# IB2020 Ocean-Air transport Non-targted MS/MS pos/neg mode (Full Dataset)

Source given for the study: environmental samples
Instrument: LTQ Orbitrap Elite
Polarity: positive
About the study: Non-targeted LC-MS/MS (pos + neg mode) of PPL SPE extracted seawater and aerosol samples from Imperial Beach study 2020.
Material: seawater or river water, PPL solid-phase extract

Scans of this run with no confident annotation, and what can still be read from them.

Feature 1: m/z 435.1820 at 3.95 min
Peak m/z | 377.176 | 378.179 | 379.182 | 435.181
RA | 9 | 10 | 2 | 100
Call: Composition C17H32NaO11+; not identified further. Another ion of the same compound would help confirm this.

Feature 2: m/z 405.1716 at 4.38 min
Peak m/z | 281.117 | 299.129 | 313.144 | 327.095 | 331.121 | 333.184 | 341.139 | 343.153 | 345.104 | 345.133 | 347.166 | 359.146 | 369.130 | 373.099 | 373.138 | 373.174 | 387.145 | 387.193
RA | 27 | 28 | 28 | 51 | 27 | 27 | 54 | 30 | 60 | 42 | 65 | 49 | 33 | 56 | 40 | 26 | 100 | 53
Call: No formula scored well. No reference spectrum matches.

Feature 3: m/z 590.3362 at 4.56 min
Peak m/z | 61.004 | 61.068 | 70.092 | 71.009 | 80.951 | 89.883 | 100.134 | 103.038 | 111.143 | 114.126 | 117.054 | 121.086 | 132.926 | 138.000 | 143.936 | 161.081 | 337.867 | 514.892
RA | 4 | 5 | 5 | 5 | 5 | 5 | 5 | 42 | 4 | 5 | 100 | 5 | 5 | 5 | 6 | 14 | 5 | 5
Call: By mass alone: 117.054 C5H9O3+, 103.038 C4H7O3+. No formula scored well. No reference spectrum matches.

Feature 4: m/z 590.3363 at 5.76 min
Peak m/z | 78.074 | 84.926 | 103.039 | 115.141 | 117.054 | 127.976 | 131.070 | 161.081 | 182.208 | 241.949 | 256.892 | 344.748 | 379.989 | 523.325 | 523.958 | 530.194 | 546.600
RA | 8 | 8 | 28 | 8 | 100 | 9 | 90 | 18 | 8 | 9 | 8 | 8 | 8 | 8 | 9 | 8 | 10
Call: By mass alone: 161.081 C8H9N4+, 131.070 C6H11O3+, 117.054 C5H9O3+, 103.039 C4H7O3+. No formula scored well. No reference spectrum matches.

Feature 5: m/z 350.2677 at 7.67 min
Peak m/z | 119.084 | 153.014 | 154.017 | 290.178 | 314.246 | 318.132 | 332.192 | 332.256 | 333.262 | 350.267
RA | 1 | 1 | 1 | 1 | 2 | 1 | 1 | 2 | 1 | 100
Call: Composition C21H36NO3+; not identified further.

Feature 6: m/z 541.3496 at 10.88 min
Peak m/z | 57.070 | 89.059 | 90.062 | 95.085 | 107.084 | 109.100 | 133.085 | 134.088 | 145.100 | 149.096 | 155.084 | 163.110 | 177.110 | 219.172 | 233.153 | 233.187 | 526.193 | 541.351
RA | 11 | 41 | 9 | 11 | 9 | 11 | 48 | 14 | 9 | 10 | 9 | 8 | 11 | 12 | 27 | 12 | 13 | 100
label | C4H9+ | - | - | C7H11+ | C8H11+ | C8H13+ | - | - | C11H13+ | C10H13O+ | C12H11+ | C11H15O+ | - | C15H23O+ | C15H21O2+ | - | - | precursor
Call: Best ion formula, uncertain: C33H49O6+. (p = 0.55)

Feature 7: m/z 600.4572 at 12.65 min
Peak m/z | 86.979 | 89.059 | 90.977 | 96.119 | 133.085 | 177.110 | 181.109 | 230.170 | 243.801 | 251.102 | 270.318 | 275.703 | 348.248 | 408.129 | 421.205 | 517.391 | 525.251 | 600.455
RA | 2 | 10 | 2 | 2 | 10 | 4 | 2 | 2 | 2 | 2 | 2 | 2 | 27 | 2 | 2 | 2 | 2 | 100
label | - | - | - | - | - | - | - | - | - | - | - | - | C19H35NNaO3+ | - | - | - | - | precursor
Call: Best ion formula, uncertain: C35H63NNaO5+. (p = 0.53).
Structure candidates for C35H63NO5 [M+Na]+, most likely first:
  CCCC=CCC=CCCCCCCCC(=O)OC(CCCCCCCC)CCCCCCCC(=O)NCC(=O)O, p=12%
  CCCCC=CCC=CCCCCCCCC(=O)OC(CCCCCCCC)CCCCCCC(=O)NCC(=O)O, p=6%
  CCCCCC=CCC=CCCCC(CCCCCCCC(=O)NCC(=O)O)OC(=O)CCCCCCCCCC, p=5%
  CCCCCC=CCC=CCCCCCCCC(=O)OC(CCCCCCC)CCCCCCC(=O)NCC(=O)O, p=4%
  CCCCCCC=CCC=CCCCCCCCCCC(=O)OC(CCCCC)CCCCCC(=O)NCC(=O)O, p=3%
  something else, p=70%
